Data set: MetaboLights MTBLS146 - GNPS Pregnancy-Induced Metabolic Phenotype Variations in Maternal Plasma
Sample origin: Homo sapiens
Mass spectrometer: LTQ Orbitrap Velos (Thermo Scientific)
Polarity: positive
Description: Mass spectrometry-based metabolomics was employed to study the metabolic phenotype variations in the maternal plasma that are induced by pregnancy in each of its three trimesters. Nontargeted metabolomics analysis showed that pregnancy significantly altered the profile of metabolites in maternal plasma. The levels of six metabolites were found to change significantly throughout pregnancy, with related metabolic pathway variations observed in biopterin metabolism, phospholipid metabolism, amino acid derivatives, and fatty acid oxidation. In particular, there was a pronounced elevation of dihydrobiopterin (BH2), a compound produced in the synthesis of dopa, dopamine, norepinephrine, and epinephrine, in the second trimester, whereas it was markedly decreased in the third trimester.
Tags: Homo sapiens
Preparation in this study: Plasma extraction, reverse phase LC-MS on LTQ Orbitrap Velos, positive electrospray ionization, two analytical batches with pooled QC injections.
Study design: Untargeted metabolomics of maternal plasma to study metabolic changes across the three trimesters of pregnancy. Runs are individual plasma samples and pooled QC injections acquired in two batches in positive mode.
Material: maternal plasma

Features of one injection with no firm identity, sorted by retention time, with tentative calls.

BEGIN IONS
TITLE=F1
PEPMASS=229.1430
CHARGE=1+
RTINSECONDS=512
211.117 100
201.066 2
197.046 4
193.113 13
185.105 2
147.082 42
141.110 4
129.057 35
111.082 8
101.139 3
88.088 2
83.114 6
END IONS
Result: Ion formula probably C12H21O4+. A better scan would help confirm this. Some main peaks are unassigned, so the spectrum may be mixed.

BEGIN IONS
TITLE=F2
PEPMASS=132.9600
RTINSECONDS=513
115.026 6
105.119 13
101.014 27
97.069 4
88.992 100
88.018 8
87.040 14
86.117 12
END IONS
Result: Reads as inorganic or metal-containing ion. A better scan would help confirm this. Estimated probability 0.78.

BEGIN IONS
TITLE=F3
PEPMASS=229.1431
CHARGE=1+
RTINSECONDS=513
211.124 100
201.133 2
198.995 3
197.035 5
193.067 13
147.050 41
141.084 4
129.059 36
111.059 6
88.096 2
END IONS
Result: Ion formula probably C12H21O4+. A better scan would help confirm this. Some main peaks are unassigned, so the spectrum may be mixed.

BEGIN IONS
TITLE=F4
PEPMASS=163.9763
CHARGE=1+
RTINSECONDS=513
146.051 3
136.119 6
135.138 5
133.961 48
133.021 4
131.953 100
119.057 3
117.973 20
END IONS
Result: Reads as inorganic or metal-containing ion. Estimated probability 0.80.

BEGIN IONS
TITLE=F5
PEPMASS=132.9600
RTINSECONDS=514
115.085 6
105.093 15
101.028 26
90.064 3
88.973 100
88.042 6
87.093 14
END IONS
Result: Reads as inorganic or metal-containing ion. A better scan would help confirm this. Estimated probability 0.78.

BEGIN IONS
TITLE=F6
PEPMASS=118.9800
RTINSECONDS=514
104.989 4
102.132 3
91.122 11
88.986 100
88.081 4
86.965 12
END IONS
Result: Reads as inorganic or metal-containing ion. A better scan would help confirm this. Estimated probability 0.78.

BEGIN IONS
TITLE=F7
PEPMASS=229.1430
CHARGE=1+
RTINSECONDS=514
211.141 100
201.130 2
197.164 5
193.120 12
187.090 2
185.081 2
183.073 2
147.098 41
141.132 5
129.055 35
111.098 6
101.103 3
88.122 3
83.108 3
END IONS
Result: Ion formula probably C12H21O4+. A better scan would help confirm this. Some main peaks are unassigned, so the spectrum may be mixed.

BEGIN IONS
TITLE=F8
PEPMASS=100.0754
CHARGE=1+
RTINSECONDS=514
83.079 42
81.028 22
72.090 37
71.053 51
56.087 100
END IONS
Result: Ion formula probably C5H10NO+. Some main peaks are unassigned, so the spectrum may be mixed.

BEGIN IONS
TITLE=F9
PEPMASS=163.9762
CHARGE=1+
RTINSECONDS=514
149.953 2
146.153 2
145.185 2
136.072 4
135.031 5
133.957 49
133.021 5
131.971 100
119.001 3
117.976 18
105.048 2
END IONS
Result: Reads as inorganic or metal-containing ion. A better scan would help confirm this. Estimated probability 0.78.

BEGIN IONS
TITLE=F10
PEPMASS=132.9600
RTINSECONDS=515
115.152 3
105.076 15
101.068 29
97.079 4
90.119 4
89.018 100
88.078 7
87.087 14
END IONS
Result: Reads as inorganic or metal-containing ion. A better scan would help confirm this. Estimated probability 0.78.

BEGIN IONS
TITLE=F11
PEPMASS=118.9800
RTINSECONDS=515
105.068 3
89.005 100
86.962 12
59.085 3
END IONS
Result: Reads as inorganic or metal-containing ion. A better scan would help confirm this. Estimated probability 0.78.

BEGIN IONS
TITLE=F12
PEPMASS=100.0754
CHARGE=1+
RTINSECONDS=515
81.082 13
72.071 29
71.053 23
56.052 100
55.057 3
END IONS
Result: Ion formula probably C5H10NO+. Some main peaks are unassigned, so the spectrum may be mixed.

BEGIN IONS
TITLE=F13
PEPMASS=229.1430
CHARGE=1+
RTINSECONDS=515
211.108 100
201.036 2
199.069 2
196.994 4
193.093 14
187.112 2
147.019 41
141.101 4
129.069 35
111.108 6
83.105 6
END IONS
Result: Ion formula probably C12H21O4+. A better scan would help confirm this. Some main peaks are unassigned, so the spectrum may be mixed.

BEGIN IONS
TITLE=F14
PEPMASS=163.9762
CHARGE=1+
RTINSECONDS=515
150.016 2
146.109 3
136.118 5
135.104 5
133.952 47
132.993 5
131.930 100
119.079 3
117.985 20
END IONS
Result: Reads as inorganic or metal-containing ion. A better scan would help confirm this. Estimated probability 0.64.

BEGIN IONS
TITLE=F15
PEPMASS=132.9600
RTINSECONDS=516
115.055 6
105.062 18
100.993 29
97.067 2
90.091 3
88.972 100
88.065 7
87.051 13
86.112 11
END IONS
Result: Reads as inorganic or metal-containing ion. A better scan would help confirm this. Estimated probability 0.78.

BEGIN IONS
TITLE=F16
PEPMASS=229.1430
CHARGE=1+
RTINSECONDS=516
211.134 100 C12H19O3+ (H2O lost)
199.028 3
197.002 3
193.098 11
187.039 2
185.023 2
147.071 41
141.088 4
129.070 33 C10H9+
111.096 7
101.094 3
88.106 3
83.114 4
END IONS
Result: C12H21O4+; most likely C12H20O4 as [M+H]+. No structure assigned. Estimated probability 0.71.

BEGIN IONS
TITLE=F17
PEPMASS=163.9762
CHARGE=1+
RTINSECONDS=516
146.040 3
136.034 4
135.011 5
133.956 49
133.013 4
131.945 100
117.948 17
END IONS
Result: Reads as inorganic or metal-containing ion. Estimated probability 0.80.

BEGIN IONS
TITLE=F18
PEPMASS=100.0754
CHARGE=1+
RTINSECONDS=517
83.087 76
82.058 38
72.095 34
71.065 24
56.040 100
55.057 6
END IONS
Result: Ion formula probably C5H10NO+. Some main peaks are unassigned, so the spectrum may be mixed.

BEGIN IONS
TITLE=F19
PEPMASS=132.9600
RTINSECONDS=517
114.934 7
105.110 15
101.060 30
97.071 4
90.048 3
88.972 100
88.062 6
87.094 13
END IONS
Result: Reads as inorganic or metal-containing ion. A better scan would help confirm this. Estimated probability 0.78.

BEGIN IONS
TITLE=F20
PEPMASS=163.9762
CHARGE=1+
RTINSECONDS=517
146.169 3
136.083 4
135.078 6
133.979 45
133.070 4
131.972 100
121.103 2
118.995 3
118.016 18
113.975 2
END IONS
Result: Reads as inorganic or metal-containing ion. A better scan would help confirm this. Estimated probability 0.75.

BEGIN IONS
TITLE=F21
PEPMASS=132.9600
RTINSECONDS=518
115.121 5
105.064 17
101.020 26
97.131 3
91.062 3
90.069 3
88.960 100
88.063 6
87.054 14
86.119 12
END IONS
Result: Reads as inorganic or metal-containing ion. A better scan would help confirm this. Estimated probability 0.78.

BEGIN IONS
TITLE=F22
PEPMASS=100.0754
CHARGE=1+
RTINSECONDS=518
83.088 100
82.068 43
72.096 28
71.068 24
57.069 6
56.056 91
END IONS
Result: Ion formula probably C5H10NO+. A better scan would help confirm this. Some main peaks are unassigned, so the spectrum may be mixed.

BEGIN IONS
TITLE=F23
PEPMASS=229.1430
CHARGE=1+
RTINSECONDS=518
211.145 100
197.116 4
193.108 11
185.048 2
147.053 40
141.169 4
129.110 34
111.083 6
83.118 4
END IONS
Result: Composition C12H21O4+; not identified further. A better scan would help confirm this. Some main peaks are unassigned, so the spectrum may be mixed.

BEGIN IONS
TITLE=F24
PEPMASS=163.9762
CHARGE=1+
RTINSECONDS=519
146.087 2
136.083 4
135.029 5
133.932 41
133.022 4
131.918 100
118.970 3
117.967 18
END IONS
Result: Reads as inorganic or metal-containing ion. A better scan would help confirm this. Estimated probability 0.77.

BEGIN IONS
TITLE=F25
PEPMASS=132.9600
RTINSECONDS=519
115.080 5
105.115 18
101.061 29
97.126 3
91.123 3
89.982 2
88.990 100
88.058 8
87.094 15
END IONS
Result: Reads as inorganic or metal-containing ion. A better scan would help confirm this. Estimated probability 0.78.

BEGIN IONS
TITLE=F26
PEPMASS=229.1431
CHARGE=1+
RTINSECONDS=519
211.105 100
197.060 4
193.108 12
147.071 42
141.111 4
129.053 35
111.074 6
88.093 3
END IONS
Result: Ion formula probably C12H21O4+. A better scan would help confirm this. Some main peaks are unassigned, so the spectrum may be mixed.

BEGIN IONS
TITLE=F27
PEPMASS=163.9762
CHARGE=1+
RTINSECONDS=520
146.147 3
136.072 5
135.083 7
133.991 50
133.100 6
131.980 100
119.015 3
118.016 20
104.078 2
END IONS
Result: Reads as inorganic or metal-containing ion. A better scan would help confirm this. Estimated probability 0.70.

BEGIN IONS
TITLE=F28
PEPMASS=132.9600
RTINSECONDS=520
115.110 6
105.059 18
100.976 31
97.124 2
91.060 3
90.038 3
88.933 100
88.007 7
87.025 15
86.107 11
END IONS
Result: Reads as inorganic or metal-containing ion. A better scan would help confirm this. Estimated probability 0.78.

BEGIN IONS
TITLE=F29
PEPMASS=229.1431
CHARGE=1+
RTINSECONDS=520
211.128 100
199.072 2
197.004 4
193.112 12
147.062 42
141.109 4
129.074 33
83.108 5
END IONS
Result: Ion formula probably C12H21O4+. A better scan would help confirm this. Some main peaks are unassigned, so the spectrum may be mixed.
